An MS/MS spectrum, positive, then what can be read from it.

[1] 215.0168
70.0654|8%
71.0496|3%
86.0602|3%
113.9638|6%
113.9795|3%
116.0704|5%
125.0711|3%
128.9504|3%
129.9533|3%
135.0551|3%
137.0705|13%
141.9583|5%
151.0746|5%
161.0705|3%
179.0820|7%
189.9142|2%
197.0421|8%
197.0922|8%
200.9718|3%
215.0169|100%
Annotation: Likely inorganic or metal-containing ion. A better scan would help confirm this. tR 45 s.

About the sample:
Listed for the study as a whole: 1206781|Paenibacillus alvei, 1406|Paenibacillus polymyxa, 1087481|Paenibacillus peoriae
Instrument: Q Exactive
Study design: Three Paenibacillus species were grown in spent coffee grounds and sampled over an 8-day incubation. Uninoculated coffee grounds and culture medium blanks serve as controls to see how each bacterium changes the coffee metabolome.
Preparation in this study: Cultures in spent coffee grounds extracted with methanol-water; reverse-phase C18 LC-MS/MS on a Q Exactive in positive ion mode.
Sample metadata: time: 4 days; treatment: uninoculated control; extract: methanol-water 1:1; material: spent coffee grounds; method: C18 positive mode Q Exactive
Dataset: Paenibacillus in spent coffee grounds
Accession: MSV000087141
